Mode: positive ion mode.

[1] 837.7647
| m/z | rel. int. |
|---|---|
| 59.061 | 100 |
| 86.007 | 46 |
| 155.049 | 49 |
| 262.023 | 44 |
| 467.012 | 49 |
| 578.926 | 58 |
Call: Ion formula probably C51H101N2O6+. This ion alone may not settle the call. RT = 3.7 min Energy setting: 30.

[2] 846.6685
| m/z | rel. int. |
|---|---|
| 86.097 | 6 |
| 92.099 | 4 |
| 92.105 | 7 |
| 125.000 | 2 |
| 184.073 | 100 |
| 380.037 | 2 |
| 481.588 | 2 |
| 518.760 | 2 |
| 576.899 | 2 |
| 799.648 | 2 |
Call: Ion formula probably C49H94NNaO6P+. This ion alone may not settle the call. RT = 3.1 min Energy setting: 30.
Assigned peaks: 86.097 C5H12N+

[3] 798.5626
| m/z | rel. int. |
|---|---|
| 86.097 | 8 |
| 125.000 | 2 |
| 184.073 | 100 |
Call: Ion formula probably C42H82NNaO9P+. Class: Glycerophospholipids. This ion alone may not settle the call. RT = 2.6 min Energy setting: 30.
Assigned peaks: 86.097 C5H12N+

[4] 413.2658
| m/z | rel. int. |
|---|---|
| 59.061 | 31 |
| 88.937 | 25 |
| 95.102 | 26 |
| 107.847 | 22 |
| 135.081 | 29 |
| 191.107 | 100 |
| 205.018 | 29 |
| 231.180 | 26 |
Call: Formula: undetermined. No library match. RT = 3.9 min Energy setting: 30.

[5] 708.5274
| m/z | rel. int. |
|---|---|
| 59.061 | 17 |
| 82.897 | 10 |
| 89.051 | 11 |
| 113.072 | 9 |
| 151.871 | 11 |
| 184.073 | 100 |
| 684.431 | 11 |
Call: Formula: undetermined. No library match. RT = 2.6 min Energy setting: 30.

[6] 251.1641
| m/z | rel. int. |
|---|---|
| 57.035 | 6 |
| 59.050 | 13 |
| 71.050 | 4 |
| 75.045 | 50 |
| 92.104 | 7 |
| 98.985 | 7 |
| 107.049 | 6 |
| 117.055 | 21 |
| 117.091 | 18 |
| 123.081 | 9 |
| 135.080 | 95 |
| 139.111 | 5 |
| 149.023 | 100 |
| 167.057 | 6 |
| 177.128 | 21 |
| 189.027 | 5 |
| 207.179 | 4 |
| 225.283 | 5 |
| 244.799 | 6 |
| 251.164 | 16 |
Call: Composition C15H23O3+; not identified further. RT = 4.0 min Energy setting: 30.
Assigned peaks: 251.164 C15H23O3+ precursor | 177.128 C12H17O+ loss of C3H6O2 | 139.111 C9H15O+ | 135.080 C9H11O+ | 123.081 C8H11O+ | 117.091 C6H13O2+ | 117.055 C5H9O3+ | 107.049 C7H7O+ | 75.045 C3H7O2+ | 71.050 C4H7O+ | 59.050 C3H7O+ | 57.035 C3H5O+

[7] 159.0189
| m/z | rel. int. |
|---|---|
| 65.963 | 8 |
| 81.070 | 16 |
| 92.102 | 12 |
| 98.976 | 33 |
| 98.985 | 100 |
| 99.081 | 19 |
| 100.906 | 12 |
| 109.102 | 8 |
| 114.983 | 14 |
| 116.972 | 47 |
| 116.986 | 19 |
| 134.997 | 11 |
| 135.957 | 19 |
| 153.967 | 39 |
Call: Likely inorganic or metal-containing ion. The spectrum may be mixed. RT = 4.4 min Energy setting: 30.

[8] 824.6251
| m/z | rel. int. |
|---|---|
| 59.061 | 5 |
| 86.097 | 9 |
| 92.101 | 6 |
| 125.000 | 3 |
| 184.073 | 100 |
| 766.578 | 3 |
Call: Formula: undetermined. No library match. RT = 3.0 min Energy setting: 30.

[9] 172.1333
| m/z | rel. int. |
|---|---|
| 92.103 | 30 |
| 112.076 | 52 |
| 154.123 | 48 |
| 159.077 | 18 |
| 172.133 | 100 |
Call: Ion C9H18NO2+, likely [M+H]+ of C9H17NO2; structure open. RT = 3.4 min Energy setting: 30.
Assigned peaks: 172.133 C9H18NO2+ precursor | 154.123 C9H16NO+ loss of H2O | 112.076 C6H10NO+ loss of C3H8O
Candidates for C9H17NO2 [M+H]+, with the chance of each: gabapentin, NCC1(CC(=O)O)CCCCC1, p=0.17 | not listed, p=0.83

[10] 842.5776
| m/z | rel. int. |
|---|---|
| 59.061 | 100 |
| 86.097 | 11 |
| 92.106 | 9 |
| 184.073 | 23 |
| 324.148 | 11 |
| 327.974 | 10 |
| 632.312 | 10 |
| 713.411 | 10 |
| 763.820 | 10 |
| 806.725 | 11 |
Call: Formula: undetermined. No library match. RT = 2.7 min Energy setting: 30.

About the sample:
Source: Homo sapiens
Instrument: Thermo Q Exactive Orbitrap
Run details: method: lipidomics, positive mode; extract: MeOH:MeCN:H2O (5:3:2); material: cultured CD34+-derived reticulocytes
Study: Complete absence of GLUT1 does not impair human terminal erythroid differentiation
